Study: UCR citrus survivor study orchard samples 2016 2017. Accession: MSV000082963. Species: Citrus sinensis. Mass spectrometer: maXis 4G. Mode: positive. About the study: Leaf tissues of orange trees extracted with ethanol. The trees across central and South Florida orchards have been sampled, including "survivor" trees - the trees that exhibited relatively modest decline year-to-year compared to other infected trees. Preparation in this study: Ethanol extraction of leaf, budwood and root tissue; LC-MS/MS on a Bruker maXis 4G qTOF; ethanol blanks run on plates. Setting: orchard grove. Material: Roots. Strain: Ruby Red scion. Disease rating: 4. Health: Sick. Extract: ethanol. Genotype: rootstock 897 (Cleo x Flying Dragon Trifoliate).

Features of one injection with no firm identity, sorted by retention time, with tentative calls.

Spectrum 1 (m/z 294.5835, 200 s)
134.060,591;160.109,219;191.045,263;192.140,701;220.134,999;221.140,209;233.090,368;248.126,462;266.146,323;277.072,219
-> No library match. Formula: undetermined.

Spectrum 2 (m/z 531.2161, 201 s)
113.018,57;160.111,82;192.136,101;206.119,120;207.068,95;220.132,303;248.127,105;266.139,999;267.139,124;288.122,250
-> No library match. Ranked ion formulas (unconfirmed): C27H35N2O7S+ (score 0.08, explains 83%).

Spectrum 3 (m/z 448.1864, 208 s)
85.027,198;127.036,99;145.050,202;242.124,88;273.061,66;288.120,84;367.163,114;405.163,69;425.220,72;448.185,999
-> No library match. Ranked ion formulas (unconfirmed): C25H26N3O5+ (score 0.26, explains 87%).

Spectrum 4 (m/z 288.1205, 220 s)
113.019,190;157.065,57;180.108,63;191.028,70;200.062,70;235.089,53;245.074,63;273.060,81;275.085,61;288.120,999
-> Composition C14H19NNaO4+; not identified further. Another ion of the same compound would help confirm this.

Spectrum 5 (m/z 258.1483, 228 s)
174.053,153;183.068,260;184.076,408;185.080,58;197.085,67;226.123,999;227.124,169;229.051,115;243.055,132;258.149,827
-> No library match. Ranked ion formulas (unconfirmed): C16H20NO2+ (score 0.76, explains 38%). Top candidate: [M+H]+ of C16H19NO2. Under C16H20NO2+: fragments: 226.123 C15H16NO+, 184.076 C12H10NO+, 174.053 C10H8NO2+. Neutral losses: CH4O to 226.123.

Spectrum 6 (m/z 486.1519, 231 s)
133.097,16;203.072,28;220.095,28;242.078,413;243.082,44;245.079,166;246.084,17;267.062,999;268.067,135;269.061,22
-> Tentative composition C26H25NNaO7+.
Peak formulas, by exact mass: 242.078 = C12H13NNaO3+

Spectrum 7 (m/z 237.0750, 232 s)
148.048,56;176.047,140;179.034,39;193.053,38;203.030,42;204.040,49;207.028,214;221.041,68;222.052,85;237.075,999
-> C12H13O5+; most likely C12H12O5 as [M+H]+. No structure assigned. This scan alone may not settle the call.
Candidates for C12H12O5 [M+H]+, with the chance of each: 5,7,8-Trimethoxycoumarin, COc1cc(OC)c2ccc(=O)oc2c1OC, p=8%; Stellatin, COc1cc2oc(C)cc(=O)c2c(O)c1OC, p=7%; 3,4,5-trimethoxychromen-2-one, COc1c(OC)c2c(OC)cccc2oc1=O, p=5%; COc1cc(=O)c2c(OC)c(OC)ccc2o1 (in silico), p=4%; 5,6,7-trimethoxy-4H-chromen-4-one, COc1cc2occc(=O)c2c(OC)c1OC, p=4%; none of these, p=72%
Peak formulas, by exact mass: 179.034 = C9H7O4+; 207.028 = C10H7O5+; 237.075 = precursor

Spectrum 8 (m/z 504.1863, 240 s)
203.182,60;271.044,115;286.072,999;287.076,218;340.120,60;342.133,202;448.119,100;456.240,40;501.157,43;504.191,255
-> Tentative composition C25H30NO10+.
Peak formulas, by exact mass: 271.044 = C11H11O8+; 286.072 = C15H12NO5+; 340.120 = C12H22NO10+; 342.133 = C19H20NO5+; 448.119 = C21H22NO10+; 504.191 = precursor
